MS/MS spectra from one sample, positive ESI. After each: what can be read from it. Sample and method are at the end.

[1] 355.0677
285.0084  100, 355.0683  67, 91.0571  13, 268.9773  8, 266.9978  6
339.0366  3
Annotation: Likely siloxane background ion. (p = 0.95). Retention time: 1189 s.

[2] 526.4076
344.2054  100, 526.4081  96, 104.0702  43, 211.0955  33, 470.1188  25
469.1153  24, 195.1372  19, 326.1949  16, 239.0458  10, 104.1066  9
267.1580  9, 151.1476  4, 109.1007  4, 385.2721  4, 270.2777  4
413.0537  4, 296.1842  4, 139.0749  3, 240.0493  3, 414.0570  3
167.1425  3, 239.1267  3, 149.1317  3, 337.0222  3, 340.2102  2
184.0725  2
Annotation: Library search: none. Formula candidates: C30H56NO6+, score 0.85. If right, neutral C30H55NO6, [M+H]+. Assuming C30H56NO6+: main product ions: 344.2054 C17H30NO6+, 326.1949 C17H28NO5+, 267.1580 C15H23O4+, 211.0955 C11H15O4+, 195.1372 C12H19O2+, 151.1476 C11H19+, 109.1007 C8H13+, 104.1066 C5H14NO+, 104.0702 C4H10NO2+. Retention time: 1192 s.

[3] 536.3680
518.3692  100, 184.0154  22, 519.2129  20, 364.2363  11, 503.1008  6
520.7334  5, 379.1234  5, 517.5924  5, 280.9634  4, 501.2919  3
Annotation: Composition C27H55NO7P+; not identified further. This scan alone may not settle the call. Some main peaks are unassigned, so the spectrum may be mixed. Retention time: 1199 s.

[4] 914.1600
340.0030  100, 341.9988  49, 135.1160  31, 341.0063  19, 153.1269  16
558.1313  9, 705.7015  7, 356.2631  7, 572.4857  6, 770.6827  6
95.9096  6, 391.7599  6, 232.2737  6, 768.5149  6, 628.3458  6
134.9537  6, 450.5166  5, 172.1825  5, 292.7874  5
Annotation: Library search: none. No confident formula. Fragments with one fitting formula: 153.1269 C10H17O+, 135.1160 C10H15+. Retention time: 1204 s.

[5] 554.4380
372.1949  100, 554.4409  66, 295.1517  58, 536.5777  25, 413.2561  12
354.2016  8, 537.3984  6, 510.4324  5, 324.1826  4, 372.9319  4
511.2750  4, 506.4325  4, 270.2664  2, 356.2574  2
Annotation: Composition C32H60NO6+; not identified further. This scan alone may not settle the call. Some main peaks are unassigned, so the spectrum may be mixed. Retention time: 1205 s.

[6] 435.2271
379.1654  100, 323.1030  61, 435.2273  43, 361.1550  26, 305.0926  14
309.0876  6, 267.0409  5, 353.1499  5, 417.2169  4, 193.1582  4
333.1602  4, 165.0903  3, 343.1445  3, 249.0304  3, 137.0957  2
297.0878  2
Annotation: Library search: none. Formula candidates: C24H36O5P+, score 0.48. Neutral losses: C4H8 to 379.1654. Retention time: 1212 s.

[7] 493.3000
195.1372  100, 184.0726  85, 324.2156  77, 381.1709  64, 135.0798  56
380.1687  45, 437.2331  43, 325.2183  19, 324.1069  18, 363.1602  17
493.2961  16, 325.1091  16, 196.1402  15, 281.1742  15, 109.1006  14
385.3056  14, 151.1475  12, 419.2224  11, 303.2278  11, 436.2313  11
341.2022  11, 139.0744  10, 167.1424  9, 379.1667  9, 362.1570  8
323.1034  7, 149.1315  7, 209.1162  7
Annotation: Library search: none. No confident formula. Fragments with one fitting formula: 167.1424 C11H19O+, 151.1475 C11H19+, 149.1315 C11H17+, 135.0798 C9H11O+, 109.1006 C8H13+. Retention time: 1214 s.

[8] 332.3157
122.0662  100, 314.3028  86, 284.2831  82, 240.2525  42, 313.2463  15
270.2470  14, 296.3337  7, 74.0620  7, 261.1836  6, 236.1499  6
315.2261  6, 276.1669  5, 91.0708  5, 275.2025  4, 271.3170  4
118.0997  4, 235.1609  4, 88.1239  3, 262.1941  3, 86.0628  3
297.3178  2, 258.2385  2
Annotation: Ion formula probably C19H42NO3+. This scan alone may not settle the call. Retention time: 1225 s.

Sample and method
Source: Homo sapiens
Acquired on: LTQ Orbitrap Velos
Preparation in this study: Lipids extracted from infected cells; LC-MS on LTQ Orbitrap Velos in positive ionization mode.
Sample: method: lipidomics, positive ionization, LTQ Orbitrap Velos; dose: MOI 5; time: 24 h post-infection; strain: 2B4; treatment: mock infection; material: cells
Project: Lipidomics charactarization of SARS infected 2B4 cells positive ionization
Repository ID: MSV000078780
